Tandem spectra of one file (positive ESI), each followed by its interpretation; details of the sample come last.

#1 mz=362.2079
large (> 50 %):
344.1969 [C19H26N3O3+ loss of H2O],362.2079 [precursor]
medium (10–50 %):
72.0816 [C4H10N+],84.0822 [C5H10N+],86.0969 [C5H12N+],132.1022 [C6H14NO2+],173.1077 [C11H13N2+ loss of C8H15NO4],175.1222 [C11H15N2+ loss of C8H13NO4],186.1162,187.1222 [C12H15N2+ loss of C7H13NO4],197.1274 [C10H17N2O2+ loss of C9H11NO2],198.1299 [C14H16N+ loss of C5H12N2O4],201.1227 [C9H17N2O3+ loss of C10H11NO],239.1550 [C16H19N2+ loss of C3H9NO4],241.1706 [C16H21N2+ loss of C3H7NO4],243.1333 [C11H19N2O4+ loss of C8H9N],256.1796,257.1656 [C16H21N2O+ loss of C3H7NO3],275.1745 [C16H23N2O2+ loss of C3H5NO2],300.2074 [C18H26N3O+ loss of CH2O3],302.1863 [C17H24N3O2+ loss of C2H4O2],345.1993
Which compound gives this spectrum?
Best ion formula, uncertain: C19H28N3O4+. This spectrum alone may not be enough to confirm it. Estimated probability 0.71. RT = 3.0 min.
Possible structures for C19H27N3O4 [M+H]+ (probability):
  Val-Phe-Pro, CC(C)C(N)C(=O)NC(Cc1ccccc1)C(=O)N1CCCC1C(=O)O, p=35%
  not listed, p=65%

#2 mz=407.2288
large (> 50 %):
302.1862 [C17H24N3O2+ loss of C3H7NO3],407.2292 [precursor]
medium (10–50 %):
84.0817 [C5H10N+],86.0974 [C5H12N+],110.0706 [C5H8N3+],129.1015 [C6H13N2O+],136.0752 [C8H10NO+],146.0948,174.0896,191.1184 [C11H15N2O+],206.1162,219.1147 [C12H15N2O2+ loss of C8H16N2O3],257.1660 [C16H21N2O+ loss of C4H10N2O4],274.1911 [C16H24N3O+ loss of C4H7NO4],284.1754 [C17H22N3O+ loss of C3H9NO4],303.1882,319.2129 [C17H27N4O2+ loss of C3H4O3],344.1959 [C19H26N3O3+ loss of CH5NO2],348.1948 [C18H26N3O4+ loss of C2H5NO],389.2192 [C20H29N4O4+ loss of H2O],390.2025 [C20H28N3O5+ loss of NH3],391.2047
Identity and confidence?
Composition C20H31N4O5+; not identified further. A better scan would help confirm this. Estimated probability 0.97. RT = 3.0 min

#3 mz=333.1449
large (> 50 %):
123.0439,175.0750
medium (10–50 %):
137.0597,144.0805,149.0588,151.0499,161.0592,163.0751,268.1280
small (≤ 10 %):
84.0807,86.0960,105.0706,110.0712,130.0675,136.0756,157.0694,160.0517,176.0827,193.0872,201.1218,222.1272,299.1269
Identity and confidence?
Probably not a sample metabolite as such: calcium adduct ion, CaC13H27NO6+. Estimated probability 0.51. RT = 3.0 min

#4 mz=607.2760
large (> 50 %):
180.1018
medium (10–50 %):
181.1058,303.1716,429.2330,447.2427,482.2291,527.1992,545.2112,563.2402 [C29H36N2NaO8+ loss of CH4N2],607.2748 [precursor]
small (≤ 10 %):
124.0765 [C7H10NO+],164.0706,182.0804,287.1397,304.1737,411.2222,448.2454,484.2459,510.2211,528.2045,546.2162,564.2502
What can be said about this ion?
C30H40N4NaO8+; most likely C30H40N4O8 as [M+Na]+. No structure assigned. This ion alone may not settle the call. Estimated probability 0.71. RT = 4.6 min

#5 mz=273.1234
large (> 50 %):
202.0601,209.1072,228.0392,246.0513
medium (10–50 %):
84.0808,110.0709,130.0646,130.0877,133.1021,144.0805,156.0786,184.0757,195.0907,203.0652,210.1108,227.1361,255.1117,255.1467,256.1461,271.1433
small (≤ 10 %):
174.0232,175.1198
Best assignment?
Neutral losses: H2O to 255.1117, CH2O2 + H2O to 209.1072, C5H7NO3 to 144.0805. Small ions: 133.1021 C10H13+, 84.0808 C5H10N+. Commonly read as 84.0808 (lysine or pipecolate immonium), though other structures fit. RT = 3.0 min

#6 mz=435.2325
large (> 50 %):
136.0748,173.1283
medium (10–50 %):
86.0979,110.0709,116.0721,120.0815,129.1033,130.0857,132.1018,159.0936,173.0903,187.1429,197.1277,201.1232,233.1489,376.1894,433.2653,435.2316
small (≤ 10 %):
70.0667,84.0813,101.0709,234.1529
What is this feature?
Candidate ion formulas, none certain: C20H31N6O5+, score 0.11. Small ions: 120.0815 C8H10N+, 116.0721 C5H10NO2+, 101.0709 C4H9N2O+, 86.0979 C5H12N+, 84.0813 C5H10N+, 70.0667 C4H8N+. Commonly read as 120.0815 (phenylalanine immonium), 86.0979 (leucine or isoleucine immonium), though other structures fit. RT = 3.1 min

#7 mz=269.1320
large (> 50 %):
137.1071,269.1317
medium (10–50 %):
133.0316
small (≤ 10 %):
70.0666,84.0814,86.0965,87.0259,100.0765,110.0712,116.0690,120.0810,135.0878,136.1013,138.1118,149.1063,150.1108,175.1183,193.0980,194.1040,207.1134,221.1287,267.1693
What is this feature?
Candidate ion formulas, none certain: C13H21N2O2S+, score 0.16. RT = 2.8 min

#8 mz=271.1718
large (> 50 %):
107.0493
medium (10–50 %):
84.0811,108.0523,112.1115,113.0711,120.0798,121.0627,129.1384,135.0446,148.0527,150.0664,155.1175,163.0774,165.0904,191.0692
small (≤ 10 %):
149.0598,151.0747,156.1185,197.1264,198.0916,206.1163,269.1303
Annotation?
Small ions: 129.1384 C7H17N2+, 112.1115 C7H14N+, 84.0811 C5H10N+. Commonly read as 84.0811 (lysine or pipecolate immonium), though other structures fit. RT = 3.1 min

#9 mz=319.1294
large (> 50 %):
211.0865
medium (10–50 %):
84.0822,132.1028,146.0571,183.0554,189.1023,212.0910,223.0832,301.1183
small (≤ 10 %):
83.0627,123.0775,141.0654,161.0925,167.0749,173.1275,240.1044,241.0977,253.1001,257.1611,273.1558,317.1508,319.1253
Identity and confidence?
Candidate ion formulas, none certain: C16H19N2O5+, score 0.83. Top candidate: [M+H]+ of C16H18N2O5. If C16H19N2O5+: main product ions: 301.1183 C16H17N2O4+, 253.1001 C15H13N2O2+, 241.0977 C14H13N2O2+, 240.1044 C15H14NO2+, 211.0865 C13H11N2O+, 189.1023 C11H13N2O+, 183.0554 C11H7N2O+, 161.0925 C6H13N2O3+, 141.0654 C6H9N2O2+, 132.1028 C6H14NO2+, 123.0775 C3H11N2O3+, 84.0822 C5H10N+. Neutral losses: H2O to 301.1183. RT = 1.4 min

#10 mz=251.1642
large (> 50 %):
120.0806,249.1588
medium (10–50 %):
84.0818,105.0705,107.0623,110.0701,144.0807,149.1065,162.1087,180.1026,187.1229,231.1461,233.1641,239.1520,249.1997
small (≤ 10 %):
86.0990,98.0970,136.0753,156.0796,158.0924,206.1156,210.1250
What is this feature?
Small ions: 105.0705 C8H9+, 98.0970 C6H12N+, 84.0818 C5H10N+. Commonly read as 84.0818 (lysine or pipecolate immonium), though other structures fit. RT = 3.0 min

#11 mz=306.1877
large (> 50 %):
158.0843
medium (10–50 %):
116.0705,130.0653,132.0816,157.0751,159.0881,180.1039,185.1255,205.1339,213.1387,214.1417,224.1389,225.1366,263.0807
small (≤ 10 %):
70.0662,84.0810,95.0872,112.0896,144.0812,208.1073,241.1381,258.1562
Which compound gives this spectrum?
Small ions: 132.0816 C9H10N+, 116.0705 C5H10NO2+, 95.0872 C7H11+, 84.0810 C5H10N+, 70.0662 C4H8N+. RT = 4.2 min

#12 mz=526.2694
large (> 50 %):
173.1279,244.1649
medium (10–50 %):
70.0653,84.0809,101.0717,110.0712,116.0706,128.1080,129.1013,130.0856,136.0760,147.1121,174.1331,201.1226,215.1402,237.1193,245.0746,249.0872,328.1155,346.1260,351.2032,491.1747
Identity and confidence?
Small ions: 147.1121 C6H15N2O2+, 116.0706 C5H10NO2+, 101.0717 C4H9N2O+, 84.0809 C5H10N+, 70.0653 C4H8N+. RT = 2.9 min

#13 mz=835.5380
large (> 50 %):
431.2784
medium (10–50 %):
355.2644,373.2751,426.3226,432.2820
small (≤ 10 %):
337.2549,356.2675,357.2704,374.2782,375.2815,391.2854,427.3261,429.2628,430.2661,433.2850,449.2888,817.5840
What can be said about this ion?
Best ion formula, uncertain: C48H76NaO10+. This ion alone may not settle the call. Estimated probability 0.78. RT = 5.3 min

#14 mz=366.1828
large (> 50 %):
173.1289 [C8H17N2O2+ loss of C13H7NO]
medium (10–50 %):
84.0812 [C5H10N+],86.0967 [C5H12N+],110.0719 [C5H8N3+],120.0806 [C8H10N+],128.1080 [C7H14NO+],129.1019 [C6H13N2O+],130.0653 [C9H8N+],136.0757 [C8H10NO+],156.0779 [C6H10N3O2+],159.0913 [C10H11N2+],166.0861 [C9H12NO2+],174.1296,195.0932 [C13H11N2+ loss of C8H13NO3],207.1498 [C12H19N2O+ loss of C9H5NO2],235.0876 [C15H11N2O+ loss of C6H13NO2],366.1781 [precursor]
small (≤ 10 %):
116.0717 [C5H10NO2+],156.1741,157.1056,185.1304 [C9H17N2O2+ loss of C12H7NO],191.1164 [C11H15N2O+ loss of C10H9NO2]
Identity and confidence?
C21H24N3O3+; most likely C21H23N3O3 as [M+H]+. No structure assigned. A better scan would help confirm this. Estimated probability 0.92. RT = 3.4 min

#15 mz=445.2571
large (> 50 %):
445.2567 [precursor]
medium (10–50 %):
293.2107
small (≤ 10 %):
95.0854 [C7H11+],107.0865 [C8H11+],118.0862,119.0862 [C9H11+],130.0854,136.0625,145.1015 [C11H13+],147.1179 [C11H15+],151.1112,159.1166,171.1194,211.1522,225.1655 [C17H21+],269.1929 [C19H25O+ loss of C5H13NaO5],287.1558,294.2168,353.2478,372.2609,427.2468 [C24H36NaO5+ loss of H2O],443.2473
What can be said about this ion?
C24H38NaO6+; most likely C24H38O6 as [M+Na]+. No structure assigned. This ion alone may not settle the call. Estimated probability 0.82. RT = 4.4 min

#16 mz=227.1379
large (> 50 %):
84.0815 [C5H10N+ loss of C6H9NO3]
medium (10–50 %):
110.0711,120.0809 [C8H10N+ loss of C3H9NO3],137.1055,142.0856 [C7H12NO2+ loss of C4H7NO],152.0725 [C8H10NO2+ loss of C3H9NO],163.0578,179.1172 [C10H15N2O+ loss of CH4O2],180.1187,209.0901,227.1359
small (≤ 10 %):
82.0653 [C5H8N+ loss of C6H11NO3],96.0807 [C6H10N+ loss of C5H9NO3],98.0622,108.0819 [C7H10N+ loss of C4H9NO3],121.0737,136.0732,147.0925 [C9H11N2+ loss of C2H8O3],161.0441,173.0713,183.1111,225.1584
What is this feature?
C11H19N2O3+; most likely C11H18N2O3 as [M+H]+. No structure assigned. Class: Carboxylic acids and derivatives. A better scan would help confirm this. Estimated probability 0.83. RT = 0.5 min

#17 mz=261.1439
large (> 50 %):
84.0447 [C4H6NO+ loss of C7H15NO4],86.0974 [C5H12N+ loss of C6H9NO5]
medium (10–50 %):
84.0812 [C5H10N+ loss of C6H11NO5],102.0557 [C4H8NO2+ loss of C7H13NO3],130.0511 [C5H8NO3+ loss of C6H13NO2],130.0845,132.1015 [C6H14NO2+ loss of C5H7NO3],136.0710,197.1288 [C10H17N2O2+ loss of CH2O2 + H2O]
small (≤ 10 %):
107.0488 [C7H7O+ loss of C4H14N2O4],120.0820 [C8H10N+ loss of C3H11NO5],129.0656 [C5H9N2O2+ loss of C6H12O3],129.1017 [C6H13N2O+ loss of C5H8O4],132.0818 [C9H10N+ loss of C2H11NO5],135.0907 [C8H11N2+ loss of C3H10O5],141.0667 [C6H9N2O2+ loss of C5H12O3],156.0763,175.1208,177.1014 [C10H13N2O+ loss of CH8O4],179.1168 [C10H15N2O+ loss of CH6O4],214.1034,245.1303
Best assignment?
C11H21N2O5+; most likely C11H20N2O5 as [M+H]+. No structure assigned. Class: Carboxylic acids and derivatives. Estimated probability 0.79. RT = 0.9 min.
Possible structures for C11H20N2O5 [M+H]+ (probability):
  Glu-Leu, CC(C)CC(NC(=O)C(N)CCC(=O)O)C(=O)O, p=15%
  gamma-Glu-Ile, CCC(C)C(NC(=O)CCC(N)C(=O)O)C(=O)O, p=12%
  2-[[(4S)-4-amino-4-carboxybutanoyl]amino]hexanoic acid, CCCCC(NC(=O)CCC(N)C(=O)O)C(=O)O, p=8%
  glutamylisoleucine, CCC(C)C(NC(=O)C(N)CCC(=O)O)C(=O)O, p=6%
  not listed, p=59%

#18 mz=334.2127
large (> 50 %):
120.0809 [C8H10N+],205.1338 [C12H17N2O+ loss of C6H11NO2]
medium (10–50 %):
84.0808 [C5H10N+],86.0975 [C5H12N+],107.0479,116.0701 [C5H10NO2+],143.1180 [C7H15N2O+ loss of C11H13NO2],148.1153,149.0712 [C8H9N2O+ loss of C10H19NO2],161.0444,166.0876 [C9H12NO2+ loss of C9H16N2O],189.0382,274.1551 [C15H20N3O2+ loss of C3H8O],289.1897 [C17H25N2O2+ loss of CH3NO],316.1658,334.2121 [precursor]
small (≤ 10 %):
110.0685,146.0605 [C9H8NO+ loss of C9H20N2O2],147.1158 [C11H15+ loss of C7H13N3O3],159.0916 [C10H11N2+ loss of C8H17NO3],177.0981,316.2264
Identity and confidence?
Best ion formula, uncertain: C18H28N3O3+. Possibly formed in the source. Estimated probability 0.53. RT = 3.5 min

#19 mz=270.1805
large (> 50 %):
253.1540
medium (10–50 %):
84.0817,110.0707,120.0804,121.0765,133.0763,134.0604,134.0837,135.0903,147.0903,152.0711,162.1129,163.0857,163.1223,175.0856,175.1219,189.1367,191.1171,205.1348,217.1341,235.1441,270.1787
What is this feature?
Candidate ion formulas, none certain: C13H24N3O3+, score 0.82. Top candidate: [M+H]+ of C13H23N3O3. If C13H24N3O3+: fragments: 253.1540 C13H21N2O3+, 235.1441 C13H19N2O2+, 217.1341 C13H17N2O+, 205.1348 C12H17N2O+, 191.1171 C11H15N2O+, 175.1219 C11H15N2+, 175.0856 C10H11N2O+, 163.1223 C10H15N2+, 162.1129 C7H16NO3+, 152.0711 C8H10NO2+, 134.0604 C8H8NO+, 133.0763 C8H9N2+, 121.0765 C7H9N2+, 120.0804 C8H10N+, 110.0707 C5H8N3+, 84.0817 C5H10N+. Neutral losses: NH3 to 253.1540, H2O + NH3 to 235.1441. RT = 0.6 min

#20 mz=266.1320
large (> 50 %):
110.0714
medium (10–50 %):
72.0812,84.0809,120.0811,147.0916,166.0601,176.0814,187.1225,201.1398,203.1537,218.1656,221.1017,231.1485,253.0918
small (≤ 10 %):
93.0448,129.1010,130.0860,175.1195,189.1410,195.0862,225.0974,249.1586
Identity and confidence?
Small ions: 84.0809 C5H10N+, 72.0812 C4H10N+. Commonly read as 84.0809 (lysine or pipecolate immonium), though other structures fit. RT = 2.5 min

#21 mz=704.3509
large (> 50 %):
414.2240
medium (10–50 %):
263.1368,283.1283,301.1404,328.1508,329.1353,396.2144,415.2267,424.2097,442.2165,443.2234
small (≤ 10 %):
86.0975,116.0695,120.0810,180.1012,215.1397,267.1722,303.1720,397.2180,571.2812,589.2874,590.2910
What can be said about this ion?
Small ions: 116.0695 C5H10NO2+, 86.0975 C5H12N+. RT = 4.3 min

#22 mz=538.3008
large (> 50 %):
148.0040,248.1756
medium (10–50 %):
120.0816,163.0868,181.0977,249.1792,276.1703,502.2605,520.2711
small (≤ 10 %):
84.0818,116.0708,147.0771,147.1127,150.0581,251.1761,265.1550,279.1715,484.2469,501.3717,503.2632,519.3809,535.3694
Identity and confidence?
Small ions: 120.0816 C8H10N+, 116.0708 C5H10NO2+, 84.0818 C5H10N+. Commonly read as 120.0816 (phenylalanine immonium), though other structures fit. RT = 4.2 min

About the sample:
Species: Mus musculus
Mass spectrometer: maXis
Preparation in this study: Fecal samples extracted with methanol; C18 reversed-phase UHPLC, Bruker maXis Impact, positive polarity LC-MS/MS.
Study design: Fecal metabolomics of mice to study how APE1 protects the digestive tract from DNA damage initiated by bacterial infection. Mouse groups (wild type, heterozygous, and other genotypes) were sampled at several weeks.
Sample metadata: method: C18 RP-UHPLC, positive mode, maXis Impact; extract: methanol; material: feces
Title: SEED Mouse Fecal
